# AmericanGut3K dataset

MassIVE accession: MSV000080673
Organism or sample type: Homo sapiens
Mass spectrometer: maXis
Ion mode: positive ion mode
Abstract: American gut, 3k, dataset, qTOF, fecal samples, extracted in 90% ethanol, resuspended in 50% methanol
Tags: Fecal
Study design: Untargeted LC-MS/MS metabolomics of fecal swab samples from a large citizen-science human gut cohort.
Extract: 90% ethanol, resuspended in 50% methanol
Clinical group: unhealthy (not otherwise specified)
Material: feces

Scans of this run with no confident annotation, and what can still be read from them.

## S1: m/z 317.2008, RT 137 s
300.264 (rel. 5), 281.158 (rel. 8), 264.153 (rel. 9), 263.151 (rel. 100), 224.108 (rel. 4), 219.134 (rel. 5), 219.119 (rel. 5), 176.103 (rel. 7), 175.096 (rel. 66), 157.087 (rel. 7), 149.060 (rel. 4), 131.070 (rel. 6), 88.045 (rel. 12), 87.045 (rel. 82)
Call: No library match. No formula scored well. By mass alone: 87.045 C4H7O2+.

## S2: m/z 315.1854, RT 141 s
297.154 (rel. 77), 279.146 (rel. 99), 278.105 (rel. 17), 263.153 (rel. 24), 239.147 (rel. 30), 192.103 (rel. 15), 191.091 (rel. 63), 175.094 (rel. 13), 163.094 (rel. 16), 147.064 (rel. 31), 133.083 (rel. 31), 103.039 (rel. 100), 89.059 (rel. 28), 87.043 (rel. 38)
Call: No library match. No formula scored well. By mass alone: 103.039 C4H7O3+, 89.059 C4H9O2+, 87.043 C4H7O2+. Commonly read as 89.059 (polyethylene glycol unit), though other structures fit.

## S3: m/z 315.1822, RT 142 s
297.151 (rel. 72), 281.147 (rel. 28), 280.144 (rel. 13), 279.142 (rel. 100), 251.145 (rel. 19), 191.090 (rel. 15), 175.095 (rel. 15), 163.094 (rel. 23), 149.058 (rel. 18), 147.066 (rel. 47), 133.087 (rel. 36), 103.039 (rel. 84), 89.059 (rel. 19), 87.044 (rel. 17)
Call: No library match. No formula scored well. By mass alone: 103.039 C4H7O3+, 89.059 C4H9O2+, 87.044 C4H7O2+. Commonly read as 89.059 (polyethylene glycol unit), though other structures fit.

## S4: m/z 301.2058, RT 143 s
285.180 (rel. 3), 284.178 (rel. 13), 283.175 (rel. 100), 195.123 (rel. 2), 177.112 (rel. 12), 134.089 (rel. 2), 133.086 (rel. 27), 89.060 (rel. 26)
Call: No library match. No formula scored well. By mass alone: 89.060 C4H9O2+. Commonly read as 89.060 (polyethylene glycol unit), though other structures fit.

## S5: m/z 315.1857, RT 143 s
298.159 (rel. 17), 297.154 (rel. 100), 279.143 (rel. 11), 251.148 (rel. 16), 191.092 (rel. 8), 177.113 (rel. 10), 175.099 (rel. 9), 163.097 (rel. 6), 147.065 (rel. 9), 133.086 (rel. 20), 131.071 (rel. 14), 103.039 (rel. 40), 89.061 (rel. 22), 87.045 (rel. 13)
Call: Likely magnesium adduct ion: MgC15H31O3S+. Estimated probability 0.50.

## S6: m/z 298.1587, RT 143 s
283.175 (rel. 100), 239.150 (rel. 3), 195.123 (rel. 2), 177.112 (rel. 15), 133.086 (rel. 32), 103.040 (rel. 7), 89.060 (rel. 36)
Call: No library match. No formula scored well. By mass alone: 89.060 C4H9O2+. Commonly read as 89.060 (polyethylene glycol unit), though other structures fit.

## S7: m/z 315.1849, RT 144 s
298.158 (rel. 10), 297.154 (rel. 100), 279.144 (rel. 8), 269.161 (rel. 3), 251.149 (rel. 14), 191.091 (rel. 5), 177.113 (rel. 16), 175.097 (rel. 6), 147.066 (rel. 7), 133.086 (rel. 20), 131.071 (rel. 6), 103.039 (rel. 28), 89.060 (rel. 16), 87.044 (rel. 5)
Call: Likely magnesium adduct ion: MgC15H31O3S+. Estimated probability 0.50.

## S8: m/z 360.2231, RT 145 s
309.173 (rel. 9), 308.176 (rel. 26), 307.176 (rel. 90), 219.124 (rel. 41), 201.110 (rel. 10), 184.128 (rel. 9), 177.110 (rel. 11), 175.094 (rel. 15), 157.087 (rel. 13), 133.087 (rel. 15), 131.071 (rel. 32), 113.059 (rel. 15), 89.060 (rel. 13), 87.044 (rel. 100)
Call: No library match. No formula scored well. By mass alone: 89.060 C4H9O2+, 87.044 C4H7O2+.

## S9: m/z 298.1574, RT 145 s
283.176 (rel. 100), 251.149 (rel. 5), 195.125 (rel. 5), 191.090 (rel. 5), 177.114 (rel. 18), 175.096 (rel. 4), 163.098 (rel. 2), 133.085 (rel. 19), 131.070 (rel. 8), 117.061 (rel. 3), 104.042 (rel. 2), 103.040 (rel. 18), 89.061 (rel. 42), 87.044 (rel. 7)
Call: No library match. No formula scored well. By mass alone: 87.044 C4H7O2+.

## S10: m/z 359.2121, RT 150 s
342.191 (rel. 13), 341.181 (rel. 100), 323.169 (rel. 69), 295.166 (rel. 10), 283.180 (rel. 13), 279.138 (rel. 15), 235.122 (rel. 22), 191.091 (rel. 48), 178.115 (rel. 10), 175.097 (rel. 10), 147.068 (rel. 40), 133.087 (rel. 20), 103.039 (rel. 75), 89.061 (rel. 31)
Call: Likely magnesium adduct ion: MgC17H35O4S+. This scan alone may not settle the call. Estimated probability 0.78.

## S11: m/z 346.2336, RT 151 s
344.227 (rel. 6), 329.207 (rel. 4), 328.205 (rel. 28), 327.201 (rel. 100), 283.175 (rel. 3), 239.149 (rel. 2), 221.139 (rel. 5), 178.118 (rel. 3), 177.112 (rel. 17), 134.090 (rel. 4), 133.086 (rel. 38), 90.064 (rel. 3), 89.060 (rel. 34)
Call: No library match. No formula scored well. By mass alone: 89.060 C4H9O2+. Commonly read as 89.060 (polyethylene glycol unit), though other structures fit.

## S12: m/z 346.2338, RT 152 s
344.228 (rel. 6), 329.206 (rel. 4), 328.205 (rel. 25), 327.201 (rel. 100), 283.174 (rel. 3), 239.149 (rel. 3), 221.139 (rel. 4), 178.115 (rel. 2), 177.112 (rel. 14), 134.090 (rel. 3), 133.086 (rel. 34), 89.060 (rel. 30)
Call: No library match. No formula scored well. By mass alone: 89.060 C4H9O2+. Commonly read as 89.060 (polyethylene glycol unit), though other structures fit.

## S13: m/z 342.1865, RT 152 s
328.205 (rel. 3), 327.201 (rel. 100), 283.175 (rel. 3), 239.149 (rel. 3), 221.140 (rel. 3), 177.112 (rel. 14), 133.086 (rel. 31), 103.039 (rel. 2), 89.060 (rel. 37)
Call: Likely magnesium adduct ion: MgC18H28N3S+. Estimated probability 0.64.

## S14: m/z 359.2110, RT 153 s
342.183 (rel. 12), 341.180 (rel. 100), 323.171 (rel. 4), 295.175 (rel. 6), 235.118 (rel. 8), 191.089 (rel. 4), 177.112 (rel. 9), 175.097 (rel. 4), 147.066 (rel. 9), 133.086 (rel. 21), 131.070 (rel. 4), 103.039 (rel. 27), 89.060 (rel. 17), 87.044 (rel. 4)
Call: Likely magnesium adduct ion: MgC17H35O4S+. Estimated probability 0.81.

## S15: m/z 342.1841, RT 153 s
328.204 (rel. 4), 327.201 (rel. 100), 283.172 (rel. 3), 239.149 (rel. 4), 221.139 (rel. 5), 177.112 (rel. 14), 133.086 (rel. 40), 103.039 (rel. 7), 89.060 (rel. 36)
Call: Likely magnesium adduct ion: MgC18H28N3S+. Estimated probability 0.64.
